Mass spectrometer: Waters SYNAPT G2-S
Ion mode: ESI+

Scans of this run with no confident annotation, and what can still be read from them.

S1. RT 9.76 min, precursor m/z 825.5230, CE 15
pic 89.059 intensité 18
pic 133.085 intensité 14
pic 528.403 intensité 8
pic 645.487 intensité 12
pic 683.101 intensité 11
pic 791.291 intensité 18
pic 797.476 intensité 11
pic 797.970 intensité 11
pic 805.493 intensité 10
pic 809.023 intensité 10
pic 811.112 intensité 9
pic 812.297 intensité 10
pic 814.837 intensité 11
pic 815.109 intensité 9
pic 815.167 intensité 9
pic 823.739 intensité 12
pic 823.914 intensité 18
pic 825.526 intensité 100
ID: Likely multiply charged ion. Another ion of the same compound would help confirm this. (p = 0.90) The spectrum may be mixed.

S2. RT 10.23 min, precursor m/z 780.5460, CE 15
pic 86.097 intensité 1
pic 89.059 intensité 1
pic 146.982 intensité 13 [C2H5NaO4P+]
pic 184.073 intensité 15
pic 465.230 intensité 2
pic 575.500 intensité 17
pic 576.504 intensité 8
pic 577.509 intensité 2
pic 597.482 intensité 54
pic 598.484 intensité 22
pic 599.491 intensité 7
pic 607.000 intensité 1
pic 721.475 intensité 33 [C39H71NaO8P+]
pic 722.474 intensité 14 [C38H70NNaO8P+]
pic 722.487 intensité 5 [C39H72NaO8P+•]
pic 723.479 intensité 3
pic 770.304 intensité 1
pic 780.547 intensité 100 [C42H80NNaO8P+ precursor]
ID: Tentatively the lipid PC 34:2 (C42H80NO8P, [M+Na]+). (p = 0.60) The spectrum may be mixed.

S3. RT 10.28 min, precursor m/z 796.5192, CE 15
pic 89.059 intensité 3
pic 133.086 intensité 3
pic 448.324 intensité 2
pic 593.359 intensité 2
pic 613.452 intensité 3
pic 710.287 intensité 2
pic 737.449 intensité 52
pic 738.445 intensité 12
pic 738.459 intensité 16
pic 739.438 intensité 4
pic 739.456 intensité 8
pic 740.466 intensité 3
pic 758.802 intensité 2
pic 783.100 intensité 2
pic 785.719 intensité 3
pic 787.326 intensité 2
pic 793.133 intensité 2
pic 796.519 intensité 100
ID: Mass differences fit C3H9N to 737.449. Formula: undetermined. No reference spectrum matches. The spectrum may be mixed.

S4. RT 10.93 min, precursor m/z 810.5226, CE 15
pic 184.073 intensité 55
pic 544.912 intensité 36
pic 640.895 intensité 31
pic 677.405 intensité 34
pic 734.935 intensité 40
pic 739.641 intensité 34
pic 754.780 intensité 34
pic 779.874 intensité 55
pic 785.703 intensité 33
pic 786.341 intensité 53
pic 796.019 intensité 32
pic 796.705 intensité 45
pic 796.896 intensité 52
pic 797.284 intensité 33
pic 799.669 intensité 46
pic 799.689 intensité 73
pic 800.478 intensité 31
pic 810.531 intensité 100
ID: Ion formula probably C44H77NO10P+. A better scan would help confirm this. The spectrum may be mixed.

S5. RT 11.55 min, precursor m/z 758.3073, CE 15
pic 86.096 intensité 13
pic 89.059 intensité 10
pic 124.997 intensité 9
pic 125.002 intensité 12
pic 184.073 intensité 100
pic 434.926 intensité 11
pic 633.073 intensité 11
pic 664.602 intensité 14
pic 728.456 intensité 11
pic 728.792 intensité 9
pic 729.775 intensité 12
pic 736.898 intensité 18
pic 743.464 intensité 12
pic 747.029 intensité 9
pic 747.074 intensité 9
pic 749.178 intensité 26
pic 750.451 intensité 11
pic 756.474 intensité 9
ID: Formula: undetermined. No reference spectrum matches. The spectrum may be mixed.

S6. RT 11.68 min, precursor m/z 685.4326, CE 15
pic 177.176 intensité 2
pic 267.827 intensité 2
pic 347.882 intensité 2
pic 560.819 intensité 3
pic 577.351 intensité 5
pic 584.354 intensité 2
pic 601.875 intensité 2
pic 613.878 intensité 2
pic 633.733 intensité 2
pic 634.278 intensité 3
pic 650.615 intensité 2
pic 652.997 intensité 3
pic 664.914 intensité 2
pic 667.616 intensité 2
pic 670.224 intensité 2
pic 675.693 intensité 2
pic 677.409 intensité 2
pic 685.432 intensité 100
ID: Composition C42H63NaO4P+; not identified further. Another ion of the same compound would help confirm this. The spectrum may be mixed.

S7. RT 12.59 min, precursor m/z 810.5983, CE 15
pic 125.001 intensité 18 [C2H6O4P+]
pic 184.069 intensité 26
pic 184.073 intensité 100 [C5H15NO4P+]
pic 464.034 intensité 9
pic 584.397 intensité 9
pic 638.976 intensité 7
pic 691.675 intensité 7
pic 720.708 intensité 11
pic 731.692 intensité 10
pic 753.773 intensité 8
pic 763.239 intensité 10
pic 792.494 intensité 9
pic 794.252 intensité 8
pic 799.300 intensité 8
pic 799.350 intensité 8
pic 803.760 intensité 9
pic 810.589 intensité 29
pic 810.608 intensité 24 [C46H85NO8P+ precursor]
ID: Likely the lipid PC 38:4 (C46H84NO8P, [M+H]+). (p = 0.76) The spectrum may be mixed.

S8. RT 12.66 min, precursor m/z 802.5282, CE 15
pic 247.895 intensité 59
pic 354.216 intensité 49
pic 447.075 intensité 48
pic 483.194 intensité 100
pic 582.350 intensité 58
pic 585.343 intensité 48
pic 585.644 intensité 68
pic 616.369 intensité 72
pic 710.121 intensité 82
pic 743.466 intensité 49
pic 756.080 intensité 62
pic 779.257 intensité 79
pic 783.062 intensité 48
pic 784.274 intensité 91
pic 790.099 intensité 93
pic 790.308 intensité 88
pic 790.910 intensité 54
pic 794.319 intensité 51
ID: Ion formula probably C44H78NNaO8P+. A better scan would help confirm this. The spectrum may be mixed.

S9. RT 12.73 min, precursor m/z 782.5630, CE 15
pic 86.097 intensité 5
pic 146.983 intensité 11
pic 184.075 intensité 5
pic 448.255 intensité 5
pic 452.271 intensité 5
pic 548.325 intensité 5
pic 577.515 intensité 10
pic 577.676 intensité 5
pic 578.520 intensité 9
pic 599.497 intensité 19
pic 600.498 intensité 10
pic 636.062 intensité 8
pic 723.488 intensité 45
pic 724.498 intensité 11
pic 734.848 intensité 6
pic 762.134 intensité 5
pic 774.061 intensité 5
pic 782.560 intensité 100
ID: Formula: undetermined. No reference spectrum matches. The spectrum may be mixed.

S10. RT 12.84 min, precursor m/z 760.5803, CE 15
pic 86.096 intensité 7 [C5H12N+]
pic 109.112 intensité 4
pic 125.000 intensité 6 [C2H6O4P+]
pic 184.073 intensité 100 [C5H15NO4P+]
pic 185.076 intensité 4
pic 712.145 intensité 2
pic 721.628 intensité 3
pic 742.092 intensité 2
pic 745.459 intensité 3
pic 748.573 intensité 3
pic 751.483 intensité 2
pic 760.577 intensité 21 [C42H83NO8P+ precursor]
ID: Likely formula C42H82NO8P ([M+H]+, ion C42H83NO8P+). Likely class: Glycerophospholipids. A better scan would help confirm this. (p = 0.87) The spectrum may be mixed.

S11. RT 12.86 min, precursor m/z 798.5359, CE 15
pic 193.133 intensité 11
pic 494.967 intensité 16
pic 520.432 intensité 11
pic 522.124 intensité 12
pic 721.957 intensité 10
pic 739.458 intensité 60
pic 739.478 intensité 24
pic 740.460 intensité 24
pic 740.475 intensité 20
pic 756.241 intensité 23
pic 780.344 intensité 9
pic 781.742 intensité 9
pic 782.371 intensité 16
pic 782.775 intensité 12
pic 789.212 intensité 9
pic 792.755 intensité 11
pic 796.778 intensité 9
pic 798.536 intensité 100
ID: Ion formula probably C45H78NNaO7P+. A better scan would help confirm this. The spectrum may be mixed.

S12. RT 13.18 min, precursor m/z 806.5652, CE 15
pic 86.097 intensité 17 [C5H12N+]
pic 124.999 intensité 11 [C2H6O4P+]
pic 184.073 intensité 100 [C5H15NO4P+]
pic 588.074 intensité 4
pic 603.537 intensité 7 [C39H71O4+]
pic 625.516 intensité 12
pic 651.634 intensité 5
pic 705.294 intensité 4
pic 748.460 intensité 4
pic 749.512 intensité 7 [C43H74O8P+]
pic 750.514 intensité 6
pic 760.934 intensité 6
pic 778.975 intensité 5
pic 781.965 intensité 5
pic 797.272 intensité 5
pic 799.281 intensité 5
pic 800.175 intensité 9
pic 806.564 intensité 38 [C46H81NO8P+ precursor]
ID: Likely the lipid PC 38:6 (C46H80NO8P, [M+H]+). (p = 0.76) The spectrum may be mixed.

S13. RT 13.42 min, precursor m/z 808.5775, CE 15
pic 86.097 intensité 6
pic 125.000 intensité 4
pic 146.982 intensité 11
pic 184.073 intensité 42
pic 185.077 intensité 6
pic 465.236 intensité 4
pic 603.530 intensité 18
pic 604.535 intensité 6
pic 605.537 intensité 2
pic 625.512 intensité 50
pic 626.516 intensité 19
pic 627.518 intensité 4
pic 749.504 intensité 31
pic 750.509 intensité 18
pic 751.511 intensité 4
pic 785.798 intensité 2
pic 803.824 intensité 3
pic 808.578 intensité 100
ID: Mass differences fit C3H9N to 749.504. Formula: undetermined. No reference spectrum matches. The spectrum may be mixed.

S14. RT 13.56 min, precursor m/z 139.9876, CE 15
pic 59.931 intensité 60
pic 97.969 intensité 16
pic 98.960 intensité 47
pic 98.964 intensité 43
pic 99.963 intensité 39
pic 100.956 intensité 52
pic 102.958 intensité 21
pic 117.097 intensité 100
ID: Likely inorganic or metal-containing ion. A better scan would help confirm this. (p = 0.78)

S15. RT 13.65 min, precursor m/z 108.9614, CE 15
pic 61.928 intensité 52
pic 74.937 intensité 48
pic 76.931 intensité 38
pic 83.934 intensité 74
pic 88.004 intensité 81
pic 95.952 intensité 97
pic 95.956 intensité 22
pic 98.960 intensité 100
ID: Likely inorganic or metal-containing ion. A better scan would help confirm this. (p = 0.78) The spectrum may be mixed.
